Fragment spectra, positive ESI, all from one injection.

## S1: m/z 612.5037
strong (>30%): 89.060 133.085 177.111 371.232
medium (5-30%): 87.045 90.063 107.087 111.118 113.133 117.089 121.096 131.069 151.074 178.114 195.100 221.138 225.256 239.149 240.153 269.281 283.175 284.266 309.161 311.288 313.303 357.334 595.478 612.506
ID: Precursor loses NH3 to 595.478. Likely CCCCCCCCCCCCCCCCOCCOCCOCCOCCOCCOCCOCCOCCO or a close isomer (C32H66O9, [M+NH4]+). Class: Organooxygen compounds. RT 7.8 min.
Candidates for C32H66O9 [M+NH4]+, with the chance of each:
- CCCCCCCCCCCCCCCCOCCOCCOCCOCCOCCOCCOCCOCCO 71%
- something else 29%

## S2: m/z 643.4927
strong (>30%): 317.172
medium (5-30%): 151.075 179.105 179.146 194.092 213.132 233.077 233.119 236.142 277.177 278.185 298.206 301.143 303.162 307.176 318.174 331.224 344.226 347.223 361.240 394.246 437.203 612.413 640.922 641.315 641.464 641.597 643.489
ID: Tentative composition C38H68NaO6+. This ion alone may not settle the call. RT 9.7 min.

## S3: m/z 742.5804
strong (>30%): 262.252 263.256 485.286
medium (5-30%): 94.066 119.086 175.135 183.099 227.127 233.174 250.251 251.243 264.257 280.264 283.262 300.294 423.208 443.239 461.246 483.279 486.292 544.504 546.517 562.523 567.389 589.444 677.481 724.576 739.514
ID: Probably HexCer 36:2;O3, C42H79NO9, as [M+H]+. RT 9.0 min.

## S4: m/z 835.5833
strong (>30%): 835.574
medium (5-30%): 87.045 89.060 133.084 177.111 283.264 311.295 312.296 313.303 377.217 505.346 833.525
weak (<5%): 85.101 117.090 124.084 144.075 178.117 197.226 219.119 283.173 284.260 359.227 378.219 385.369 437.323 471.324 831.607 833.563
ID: By mass alone: 89.060 C4H9O2+, 87.045 C4H7O2+, 85.101 C6H13+. Commonly read as 89.060 (polyethylene glycol unit), though other structures fit. RT 8.0 min.

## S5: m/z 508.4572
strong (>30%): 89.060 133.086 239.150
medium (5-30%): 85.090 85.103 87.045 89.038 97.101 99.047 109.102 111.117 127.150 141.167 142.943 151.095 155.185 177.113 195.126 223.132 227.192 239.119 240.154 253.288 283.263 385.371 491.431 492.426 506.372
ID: Precursor loses NH3 to 491.431. Tentatively 2-[2-[2-[2-(2-octadecoxyethoxy)ethoxy]ethoxy]ethoxy]ethanol, CCCCCCCCCCCCCCCCCCOCCOCCOCCOCCOCCO or a related isomer (C28H58O6, [M+NH4]+). RT 8.5 min.
Candidates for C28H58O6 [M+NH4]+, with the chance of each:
- 2-[2-[2-[2-(2-octadecoxyethoxy)ethoxy]ethoxy]ethoxy]ethanol, CCCCCCCCCCCCCCCCCCOCCOCCOCCOCCOCCO 54%
- something else 46%

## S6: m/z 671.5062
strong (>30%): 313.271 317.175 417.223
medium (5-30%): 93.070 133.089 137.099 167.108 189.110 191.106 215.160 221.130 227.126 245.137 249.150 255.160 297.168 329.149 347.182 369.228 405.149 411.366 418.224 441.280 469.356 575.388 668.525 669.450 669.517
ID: By mass alone: 167.108 C10H15O2+, 93.070 C7H9+. RT 8.6 min.

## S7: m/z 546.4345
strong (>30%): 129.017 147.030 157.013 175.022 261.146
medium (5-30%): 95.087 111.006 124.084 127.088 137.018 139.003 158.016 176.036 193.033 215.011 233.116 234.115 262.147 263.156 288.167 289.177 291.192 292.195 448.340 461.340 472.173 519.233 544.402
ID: Ion C30H60NO7+, likely [M+NH4]+ of C30H56O7; structure open. This ion alone may not settle the call. RT 9.0 min.

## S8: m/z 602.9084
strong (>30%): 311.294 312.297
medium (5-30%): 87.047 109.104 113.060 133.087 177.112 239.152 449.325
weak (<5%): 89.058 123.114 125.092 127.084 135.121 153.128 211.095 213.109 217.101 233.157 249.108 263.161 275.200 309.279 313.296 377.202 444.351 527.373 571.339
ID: By mass alone: 113.060 C6H9O2+. RT 7.8 min.

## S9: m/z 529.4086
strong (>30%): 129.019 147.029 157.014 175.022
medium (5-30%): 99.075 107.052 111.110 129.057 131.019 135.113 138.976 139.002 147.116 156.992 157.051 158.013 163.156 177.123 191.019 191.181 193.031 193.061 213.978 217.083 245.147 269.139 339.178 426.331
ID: Ion C30H57O7+, likely [M+H]+ of C30H56O7; structure open. This ion alone may not settle the call. RT 9.0 min.

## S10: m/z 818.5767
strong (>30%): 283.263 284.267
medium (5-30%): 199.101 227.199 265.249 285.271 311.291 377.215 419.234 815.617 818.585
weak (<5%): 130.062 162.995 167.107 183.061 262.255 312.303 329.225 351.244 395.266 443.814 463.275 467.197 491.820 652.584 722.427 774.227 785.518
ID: Tentative composition C47H80NO10+. RT 9.9 min.

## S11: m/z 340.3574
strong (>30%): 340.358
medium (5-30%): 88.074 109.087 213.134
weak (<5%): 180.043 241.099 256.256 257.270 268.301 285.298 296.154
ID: Tentative composition C22H46NO+. A better scan would help confirm this. RT 8.6 min.

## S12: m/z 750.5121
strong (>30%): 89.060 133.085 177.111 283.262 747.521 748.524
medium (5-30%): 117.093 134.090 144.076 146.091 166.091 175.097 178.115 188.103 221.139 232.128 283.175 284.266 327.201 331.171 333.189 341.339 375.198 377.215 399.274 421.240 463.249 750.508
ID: By mass alone: 144.076 C5H10N3O2+, 89.060 C4H9O2+. Commonly read as 89.060 (polyethylene glycol unit), though other structures fit. RT 8.0 min.

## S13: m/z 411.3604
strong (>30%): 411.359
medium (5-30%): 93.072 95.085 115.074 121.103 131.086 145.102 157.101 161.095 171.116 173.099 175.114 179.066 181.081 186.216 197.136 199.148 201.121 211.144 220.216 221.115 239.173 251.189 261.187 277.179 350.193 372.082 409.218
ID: Tentative composition C29H47O+. A better scan would help confirm this. RT 8.9 min.

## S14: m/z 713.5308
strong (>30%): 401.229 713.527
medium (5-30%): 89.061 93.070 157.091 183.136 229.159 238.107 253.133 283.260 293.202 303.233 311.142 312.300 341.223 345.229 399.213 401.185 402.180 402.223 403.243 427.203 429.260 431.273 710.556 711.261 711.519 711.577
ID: By mass alone: 93.070 C7H9+, 89.061 C4H9O2+. RT 9.8 min.

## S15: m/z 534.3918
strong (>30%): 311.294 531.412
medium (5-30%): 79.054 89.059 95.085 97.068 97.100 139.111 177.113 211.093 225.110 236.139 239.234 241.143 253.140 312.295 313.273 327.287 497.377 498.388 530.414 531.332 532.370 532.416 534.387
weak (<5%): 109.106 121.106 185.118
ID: By mass alone: 95.085 C7H11+, 89.059 C4H9O2+, 79.054 C6H7+. RT 7.9 min.

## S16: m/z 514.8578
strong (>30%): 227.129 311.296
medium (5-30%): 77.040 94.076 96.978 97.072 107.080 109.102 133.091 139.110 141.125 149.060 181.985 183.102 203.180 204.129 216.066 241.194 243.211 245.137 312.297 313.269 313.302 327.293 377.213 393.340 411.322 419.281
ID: By mass alone: 109.102 C8H13+. RT 7.9 min.

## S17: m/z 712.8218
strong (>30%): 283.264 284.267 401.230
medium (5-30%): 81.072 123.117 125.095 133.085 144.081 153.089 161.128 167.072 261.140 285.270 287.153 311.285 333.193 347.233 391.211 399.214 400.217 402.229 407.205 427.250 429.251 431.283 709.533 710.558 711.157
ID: By mass alone: 144.081 C10H10N+, 123.117 C9H15+. RT 9.7 min.

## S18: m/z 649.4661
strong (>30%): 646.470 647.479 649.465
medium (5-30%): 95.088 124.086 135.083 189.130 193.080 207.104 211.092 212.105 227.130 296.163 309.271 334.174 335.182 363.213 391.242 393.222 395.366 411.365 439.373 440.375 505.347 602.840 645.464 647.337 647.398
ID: By mass alone: 124.086 C6H10N3+. RT 9.1 min.

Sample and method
Organism: Homo sapiens
Instrument: maXis
Study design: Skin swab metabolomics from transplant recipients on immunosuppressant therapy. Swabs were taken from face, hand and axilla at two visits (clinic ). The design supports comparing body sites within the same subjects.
Side: Left
Material: face skin swab
Extract: methanol 100%
Method: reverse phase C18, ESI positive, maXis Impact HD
Time: clinic visit
Clinical group: transplant recipients, chronic illness
Treatment: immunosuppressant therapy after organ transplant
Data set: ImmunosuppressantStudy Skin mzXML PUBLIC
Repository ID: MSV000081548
